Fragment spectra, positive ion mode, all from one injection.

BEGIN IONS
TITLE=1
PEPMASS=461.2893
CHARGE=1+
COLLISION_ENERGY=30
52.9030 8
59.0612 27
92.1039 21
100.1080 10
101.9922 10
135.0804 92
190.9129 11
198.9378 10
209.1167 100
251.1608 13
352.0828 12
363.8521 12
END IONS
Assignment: Best ion formula, uncertain: C27H41O6+. This ion alone may not settle the call. tR 3.7 min.

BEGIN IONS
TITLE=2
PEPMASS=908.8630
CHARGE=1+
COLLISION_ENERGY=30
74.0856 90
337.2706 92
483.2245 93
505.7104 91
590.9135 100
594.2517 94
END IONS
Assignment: Best ion formula, uncertain: C57H114NO6+. Much of the strong signal is not assigned to this ion. tR 3.8 min.

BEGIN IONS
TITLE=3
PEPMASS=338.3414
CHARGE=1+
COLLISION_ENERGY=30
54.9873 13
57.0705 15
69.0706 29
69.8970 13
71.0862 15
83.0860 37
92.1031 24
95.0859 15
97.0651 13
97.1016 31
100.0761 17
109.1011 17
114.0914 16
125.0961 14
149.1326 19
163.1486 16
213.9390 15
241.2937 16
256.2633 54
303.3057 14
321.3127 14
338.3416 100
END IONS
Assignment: C22H44NO+; most likely C22H43NO as [M+H]+. No structure assigned. Estimated probability 0.71. tR 3.8 min.
Peak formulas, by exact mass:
m/z 57.0705 C4H9+
m/z 69.0706 C5H9+
m/z 71.0862 C5H11+
m/z 83.0860 C6H11+
m/z 95.0859 C7H11+
m/z 97.0651 C6H9O+
m/z 97.1016 C7H13+
m/z 100.0761 C5H10NO+
m/z 109.1011 C8H13+
m/z 114.0914 C6H12NO+
m/z 125.0961 C8H13O+
m/z 149.1326 C11H17+
m/z 163.1486 C12H19+
m/z 256.2633 C16H34NO+ loss of C6H10
m/z 303.3057 C22H39+ loss of H2O + NH3
m/z 338.3416 C22H44NO+ precursor

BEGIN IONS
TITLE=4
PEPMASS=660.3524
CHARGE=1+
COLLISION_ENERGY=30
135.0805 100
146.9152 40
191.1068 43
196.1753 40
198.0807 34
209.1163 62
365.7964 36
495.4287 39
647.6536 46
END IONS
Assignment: Best ion formula, uncertain: C39H50NO8+. This ion alone may not settle the call. Much of the strong signal is not assigned to this ion. tR 3.8 min.

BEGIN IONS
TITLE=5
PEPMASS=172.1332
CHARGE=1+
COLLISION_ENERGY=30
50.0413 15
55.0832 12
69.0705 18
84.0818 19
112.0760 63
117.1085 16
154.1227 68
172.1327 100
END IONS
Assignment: C9H18NO2+; most likely C9H17NO2 as [M+H]+. No structure assigned. Estimated probability 0.81. tR 3.5 min.
Peak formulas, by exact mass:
m/z 69.0705 C5H9+
m/z 84.0818 C5H10N+ loss of C4H8O2
m/z 112.0760 C6H10NO+ loss of C3H8O
m/z 154.1227 C9H16NO+ loss of H2O
m/z 172.1327 C9H18NO2+ precursor

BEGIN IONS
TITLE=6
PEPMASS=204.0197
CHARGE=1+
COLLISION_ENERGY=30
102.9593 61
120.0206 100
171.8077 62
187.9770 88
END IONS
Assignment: Reads as inorganic or metal-containing ion. Estimated probability 0.65. tR 3.7 min.

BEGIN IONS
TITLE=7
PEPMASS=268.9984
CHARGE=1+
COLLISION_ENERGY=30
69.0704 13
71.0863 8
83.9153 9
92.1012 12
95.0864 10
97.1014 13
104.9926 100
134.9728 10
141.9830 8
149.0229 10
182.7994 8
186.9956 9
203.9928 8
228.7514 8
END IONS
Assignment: Probably not a sample metabolite as such: salt cluster ion, C6H9O6Na4+. A better scan would help confirm this. Estimated probability 0.95. The spectrum may be mixed. tR 3.5 min.

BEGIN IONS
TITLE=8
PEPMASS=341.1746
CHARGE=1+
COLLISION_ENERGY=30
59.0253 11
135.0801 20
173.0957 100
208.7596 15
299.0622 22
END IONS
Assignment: Best ion formula, uncertain: C21H25O4+. Estimated probability 0.89. The spectrum may be mixed. tR 3.7 min.
Possible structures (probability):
COc1ccc2c(c1)CCCC=C2c1cc(OC)c(OC)c(OC)c1 as [M+H]+: 8%
COc1cc(C2=CCCCc3cccc(OC)c32)cc(OC)c1OC as [M+H]+: 5%
CC12C=CC(=O)C=C1CCC1C2C(O)CC2(C)C1CC1OC12C(=O)CO as [M+H-H2O]+: 5%
other: 82%
Peak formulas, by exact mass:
m/z 135.0801 C9H11O+
m/z 173.0957 C12H13O+

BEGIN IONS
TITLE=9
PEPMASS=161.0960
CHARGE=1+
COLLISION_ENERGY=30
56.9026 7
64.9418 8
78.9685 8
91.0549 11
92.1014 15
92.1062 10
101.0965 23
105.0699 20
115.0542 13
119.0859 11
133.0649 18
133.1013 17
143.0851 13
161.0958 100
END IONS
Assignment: Composition C11H13O+; not identified further. Estimated probability 1.00. The spectrum may be mixed. tR 4.1 min.
Possible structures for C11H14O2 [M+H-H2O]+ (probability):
1-phenylethyl propionate, CCC(=O)OC(C)c1ccccc1: 30%
3-(4-ethylphenyl)propanoic Acid, CCc1ccc(CCC(=O)O)cc1: 15%
other: 55%
Peak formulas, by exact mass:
m/z 91.0549 C7H7+ loss of C4H6O
m/z 105.0699 C8H9+ loss of C3H4O
m/z 115.0542 C9H7+ loss of C2H6O
m/z 119.0859 C9H11+ loss of C2H2O
m/z 133.0649 C9H9O+ loss of C2H4
m/z 133.1013 C10H13+ loss of CO
m/z 143.0851 C11H11+ loss of H2O
m/z 161.0958 C11H13O+ precursor

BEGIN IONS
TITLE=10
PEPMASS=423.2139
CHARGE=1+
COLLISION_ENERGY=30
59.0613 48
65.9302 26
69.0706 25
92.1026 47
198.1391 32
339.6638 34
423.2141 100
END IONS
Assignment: Composition C24H32NaO5+; not identified further. This ion alone may not settle the call. tR 3.6 min.

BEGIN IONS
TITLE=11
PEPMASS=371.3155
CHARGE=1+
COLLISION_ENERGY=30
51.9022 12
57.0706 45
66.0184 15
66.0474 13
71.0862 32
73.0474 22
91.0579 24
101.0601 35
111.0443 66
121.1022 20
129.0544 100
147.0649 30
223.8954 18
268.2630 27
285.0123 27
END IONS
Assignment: [M+H]+ of C22H42O4; best candidate, uncertain: Di(2-ethylhexyl) adipate, CCCCC(CC)COC(=O)CCCCC(=O)OCC(CC)CCCC. Likely class: Fatty Acyls. Estimated probability 0.56. tR 3.7 min.
Possible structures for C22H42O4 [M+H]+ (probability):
Di(2-ethylhexyl) adipate, CCCCC(CC)COC(=O)CCCCC(=O)OCC(CC)CCCC: 56%
Dioctyl adipate, CCCCCCCCOC(=O)CCCCC(=O)OCCCCCCCC: 9%
1-O-decyl 6-O-(3-methylpentyl) hexanedioate, CCCCCCCCCCOC(=O)CCCCC(=O)OCCC(C)CC: 3%
other: 32%
Peak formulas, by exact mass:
m/z 57.0706 C4H9+
m/z 71.0862 C5H11+
m/z 101.0601 C5H9O2+
m/z 111.0443 C6H7O2+
m/z 121.1022 C9H13+
m/z 129.0544 C6H9O3+
m/z 147.0649 C6H11O4+

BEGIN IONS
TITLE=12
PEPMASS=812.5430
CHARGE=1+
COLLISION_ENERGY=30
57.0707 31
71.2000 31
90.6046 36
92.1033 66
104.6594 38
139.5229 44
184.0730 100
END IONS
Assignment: C44H79NO10P+; most likely C44H78NO10P as [M+H]+. No structure assigned. Much of the strong signal is not assigned to this ion. tR 3.7 min.

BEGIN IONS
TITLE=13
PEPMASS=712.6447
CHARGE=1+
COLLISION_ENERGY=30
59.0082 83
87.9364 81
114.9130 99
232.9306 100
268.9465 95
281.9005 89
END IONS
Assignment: Best ion formula, uncertain: C43H86NO6+. A better scan would help confirm this. Much of the strong signal is not assigned to this ion. tR 3.5 min.

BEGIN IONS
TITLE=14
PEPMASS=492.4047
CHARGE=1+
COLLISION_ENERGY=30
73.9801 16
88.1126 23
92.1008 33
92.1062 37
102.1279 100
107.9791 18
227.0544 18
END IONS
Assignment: Best ion formula, uncertain: C30H54NO4+. Much of the strong signal is not assigned to this ion. tR 3.5 min.

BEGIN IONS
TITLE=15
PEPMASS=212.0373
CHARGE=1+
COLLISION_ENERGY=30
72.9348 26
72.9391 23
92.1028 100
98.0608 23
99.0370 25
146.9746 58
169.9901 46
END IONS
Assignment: Precursor loses C3H6 to 169.9901. No confident formula. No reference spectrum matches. The spectrum may be mixed. tR 4.0 min.

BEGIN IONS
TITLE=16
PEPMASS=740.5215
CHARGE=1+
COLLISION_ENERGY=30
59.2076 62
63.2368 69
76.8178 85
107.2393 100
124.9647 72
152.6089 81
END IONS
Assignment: Best ion formula, uncertain: C41H75NO8P+. A better scan would help confirm this. Much of the strong signal is not assigned to this ion. tR 3.9 min.

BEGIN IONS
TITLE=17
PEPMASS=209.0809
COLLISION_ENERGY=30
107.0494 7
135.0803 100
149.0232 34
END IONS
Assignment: C11H13O4+; most likely C11H12O4 as [M+H]+. No structure assigned. Estimated probability 0.79. The spectrum may be mixed. tR 3.6 min.
Peak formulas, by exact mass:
m/z 107.0494 C7H7O+
m/z 135.0803 C9H11O+ loss of C2H2O3
m/z 149.0232 C8H5O3+ loss of C3H8O

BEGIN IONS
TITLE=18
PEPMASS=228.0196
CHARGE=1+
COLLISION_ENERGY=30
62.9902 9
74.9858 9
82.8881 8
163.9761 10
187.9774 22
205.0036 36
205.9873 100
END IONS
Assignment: Reads as inorganic or metal-containing ion. Estimated probability 0.80. The spectrum may be mixed. tR 3.5 min.

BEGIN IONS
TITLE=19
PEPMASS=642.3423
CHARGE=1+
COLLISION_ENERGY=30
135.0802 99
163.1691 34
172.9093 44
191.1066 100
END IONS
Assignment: C39H48NO7+; most likely C39H44O7 as [M+NH4]+. No structure assigned. Estimated probability 0.81. tR 3.8 min.
Possible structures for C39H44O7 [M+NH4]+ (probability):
CC(C)(c1ccc(OCC(O)COc2ccc(C(C)(C)c3ccc(OCC4CO4)cc3)cc2)cc1)c1ccc(OCC2CO2)cc1: 43%
CC(C)(c1ccc(OCC(O)COc2ccc(C(C)(C)c3ccc(OC4CCO4)cc3)cc2)cc1)c1ccc(OCC2CO2)cc1: 6%
CC1(Oc2ccc(C(C)(C)c3ccc(OCC(O)COc4ccc(C(C)(C)c5ccc(OCC6CO6)cc5)cc4)cc3)cc2)CO1: 4%
CC(C)(c1ccc(OCC(O)COc2ccc(C(C)(C)c3ccc(C(O)C4CO4)cc3)cc2)cc1)c1ccc(OCC2CO2)cc1: 3%
other: 44%
Peak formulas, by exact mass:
m/z 135.0802 C9H11O+
m/z 191.1066 C12H15O2+

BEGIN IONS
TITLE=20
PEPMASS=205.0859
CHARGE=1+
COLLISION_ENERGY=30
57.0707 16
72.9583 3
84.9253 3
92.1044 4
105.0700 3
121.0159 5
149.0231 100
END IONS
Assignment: Best ion formula, uncertain: C12H13O3+. Estimated probability 0.88. The spectrum may be mixed. tR 3.9 min.
Possible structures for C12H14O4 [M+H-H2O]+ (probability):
Diethyl phthalate, CCOC(=O)c1ccccc1C(=O)OCC: 30%
Monobutyl phthalate, CCCCOC(=O)c1ccccc1C(=O)O: 7%
other: 63%
Peak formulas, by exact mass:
m/z 57.0707 C4H9+
m/z 149.0231 C8H5O3+ loss of C4H8

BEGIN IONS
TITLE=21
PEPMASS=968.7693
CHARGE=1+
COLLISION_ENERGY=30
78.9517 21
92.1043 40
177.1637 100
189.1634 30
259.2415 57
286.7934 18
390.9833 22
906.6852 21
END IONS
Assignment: Best ion formula, uncertain: C63H102NO6+. A better scan would help confirm this. tR 3.7 min.

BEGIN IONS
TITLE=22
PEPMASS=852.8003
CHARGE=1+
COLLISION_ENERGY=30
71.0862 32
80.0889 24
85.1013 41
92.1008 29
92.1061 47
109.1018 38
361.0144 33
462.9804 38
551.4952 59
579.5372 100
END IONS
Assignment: C53H106NO6+; most likely C53H102O6 as [M+NH4]+. No structure assigned. tR 3.7 min.

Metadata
Species: Homo sapiens
Instrument: Thermo Q Exactive Orbitrap
Material: cultured CD34+-derived reticulocytes
Method: lipidomics, positive mode
Extract: MeOH:MeCN:H2O (5:3:2)
Dataset: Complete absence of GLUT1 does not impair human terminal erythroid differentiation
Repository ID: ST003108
